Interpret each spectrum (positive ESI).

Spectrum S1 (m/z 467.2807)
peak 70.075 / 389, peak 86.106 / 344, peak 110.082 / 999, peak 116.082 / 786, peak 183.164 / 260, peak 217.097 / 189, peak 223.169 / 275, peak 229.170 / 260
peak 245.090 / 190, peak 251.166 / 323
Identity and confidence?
No confident formula. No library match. RT = 3.7 min

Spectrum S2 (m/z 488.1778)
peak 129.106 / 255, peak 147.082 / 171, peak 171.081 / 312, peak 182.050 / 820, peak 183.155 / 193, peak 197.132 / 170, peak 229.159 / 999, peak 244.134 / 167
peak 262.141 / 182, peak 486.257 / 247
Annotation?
No confident formula. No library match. RT = 2.1 min

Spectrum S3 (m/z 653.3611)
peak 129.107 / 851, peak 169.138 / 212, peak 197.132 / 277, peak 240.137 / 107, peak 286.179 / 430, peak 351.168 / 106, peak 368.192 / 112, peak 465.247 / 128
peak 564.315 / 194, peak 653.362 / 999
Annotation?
Ion C29H49N8O9+, likely [M+H]+ of C29H48N8O9; structure open. Likely class: Polypeptides. Confidence 0.96. RT = 1.3 min.
Ranked candidates for C29H48N8O9 [M+H]+: CC(NC(=O)C(NC(=O)C1CCCN1C(=O)C(CCCCN)NC(=O)C(CCC(N)=O)NC(=O)C1CCC(=O)N1)C(C)C)C(=O)O (in silico) (0.14); other (0.86)
Peaks: 653.362 C29H49N8O9+ precursor; 564.315 C26H42N7O7+ (loss of C3H7NO2); 197.132 C15H17+

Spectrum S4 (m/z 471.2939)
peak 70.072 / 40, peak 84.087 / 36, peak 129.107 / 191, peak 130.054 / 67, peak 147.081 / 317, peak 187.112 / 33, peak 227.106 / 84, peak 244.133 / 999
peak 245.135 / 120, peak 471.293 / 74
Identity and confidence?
Best ion formula, uncertain: C21H39N6O6+. Confidence 0.80. RT = 0.7 min.
Peaks: 471.293 C21H39N6O6+ precursor; 244.133 C15H18NO2+; 147.081 C10H11O+

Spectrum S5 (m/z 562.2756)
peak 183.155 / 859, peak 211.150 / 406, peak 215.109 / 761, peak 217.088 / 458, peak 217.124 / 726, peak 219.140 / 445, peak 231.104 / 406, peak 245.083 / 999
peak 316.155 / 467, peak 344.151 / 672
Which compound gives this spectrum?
Ion C23H40N5O11+, likely [M+H]+ of C23H39N5O11; structure open. This scan alone may not settle the call. Confidence 0.72. RT = 2.5 min.
Peaks: 231.104 C14H15O3+; 219.140 C14H19O2+; 217.124 C14H17O2+; 215.109 C14H15O2+; 211.150 C16H19+

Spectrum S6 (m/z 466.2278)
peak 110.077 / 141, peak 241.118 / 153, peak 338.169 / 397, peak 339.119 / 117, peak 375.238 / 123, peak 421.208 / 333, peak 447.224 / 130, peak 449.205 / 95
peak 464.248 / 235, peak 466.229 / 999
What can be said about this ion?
Ion C19H33N5NaO7+, likely [M+Na]+ of C19H33N5O7; structure open. Confidence 0.80. RT = 1.4 min.
Peaks: 466.229 C19H33N5NaO7+ precursor; 449.205 C19H30N4NaO7+ (loss of NH3); 421.208 C18H30N4NaO6+ (loss of CH3NO); 375.238 C18H32N4NaO3+ (loss of CHNO4)

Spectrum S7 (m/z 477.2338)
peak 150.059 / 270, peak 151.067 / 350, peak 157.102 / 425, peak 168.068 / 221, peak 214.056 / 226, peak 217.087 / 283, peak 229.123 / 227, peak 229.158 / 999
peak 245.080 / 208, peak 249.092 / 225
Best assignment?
Best ion formula, uncertain: C20H37N4O7S+. This scan alone may not settle the call. Confidence 0.63. RT = 1.3 min.
Peaks: 229.158 C16H21O+; 229.123 C15H17O2+; 217.087 C13H13O3+; 168.068 C5H14NO3S+; 157.102 C12H13+; 150.059 C5H12NO2S+

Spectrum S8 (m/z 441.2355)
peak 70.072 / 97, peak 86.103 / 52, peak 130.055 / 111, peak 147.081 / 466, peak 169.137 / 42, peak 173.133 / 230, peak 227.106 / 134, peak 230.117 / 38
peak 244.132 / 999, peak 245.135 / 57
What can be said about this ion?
Ion C20H33N4O7+, likely [M+H]+ of C20H32N4O7; structure open. Confidence 0.82. RT = 1.8 min.
Peaks: 244.132 C15H18NO2+ (loss of C5H15N3O5); 227.106 C15H15O2+; 173.133 C13H17+; 147.081 C10H11O+

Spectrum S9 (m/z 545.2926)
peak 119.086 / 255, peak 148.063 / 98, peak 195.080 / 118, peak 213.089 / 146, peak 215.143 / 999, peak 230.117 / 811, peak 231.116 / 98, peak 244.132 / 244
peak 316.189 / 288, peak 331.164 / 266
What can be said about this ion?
Ion C23H41N6O9+, likely [M+H]+ of C23H40N6O9; structure open. This scan alone may not settle the call. Confidence 0.71. RT = 2.1 min.
Peaks: 331.164 C13H23N4O6+; 231.116 C18H15+; 230.117 C14H16NO2+; 215.143 C15H19O+; 195.080 C14H11O+; 119.086 C9H11+

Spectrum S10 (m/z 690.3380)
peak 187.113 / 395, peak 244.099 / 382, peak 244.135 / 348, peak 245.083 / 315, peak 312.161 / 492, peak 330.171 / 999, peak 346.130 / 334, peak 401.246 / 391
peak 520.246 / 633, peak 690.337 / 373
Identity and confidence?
Ion C28H48N7O13+, likely [M+H]+ of C28H47N7O13; structure open. Confidence 0.80. RT = 2.5 min.
Peaks: 690.337 C28H48N7O13+ precursor; 187.113 C13H15O+

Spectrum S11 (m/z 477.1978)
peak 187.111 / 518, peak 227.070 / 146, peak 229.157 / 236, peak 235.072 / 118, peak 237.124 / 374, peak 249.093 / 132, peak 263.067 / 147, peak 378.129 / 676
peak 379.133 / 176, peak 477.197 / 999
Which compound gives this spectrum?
Best ion formula, uncertain: C20H30N4NaO8+. The call may need more than this one scan. Confidence 0.56. RT = 0.5 min.
Ranked candidates for C20H30N4O8 [M+Na]+: CC(C)C(NC(=O)C1CCCN1C(=O)C(CCC(=O)O)NC(=O)C1CCC(=O)N1)C(=O)O (in silico) (0.10); other (0.90)

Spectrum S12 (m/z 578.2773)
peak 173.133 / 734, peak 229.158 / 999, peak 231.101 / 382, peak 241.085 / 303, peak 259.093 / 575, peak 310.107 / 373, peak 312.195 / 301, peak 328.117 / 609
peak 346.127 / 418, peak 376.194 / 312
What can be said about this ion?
Formula candidates: C33H40NO8+ (89% of fragment height). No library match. RT = 2.2 min

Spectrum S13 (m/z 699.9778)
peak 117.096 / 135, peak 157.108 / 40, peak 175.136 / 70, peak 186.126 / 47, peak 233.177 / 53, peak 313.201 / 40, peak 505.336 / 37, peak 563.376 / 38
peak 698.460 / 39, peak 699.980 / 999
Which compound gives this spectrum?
No confident formula. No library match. RT = 7.5 min

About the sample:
Source: Staphylococcus aureus
Instrument: maXis
Preparation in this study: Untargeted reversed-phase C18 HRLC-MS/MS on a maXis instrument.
Medium: RPMI
Method: RP-C18 untargeted LC-MS/MS, maXis
Dataset: UCSD U01 iARM Set01 COM01 RPMI Metabolomics Untargeted RP-C18
Tags: UCSD U01
Accession: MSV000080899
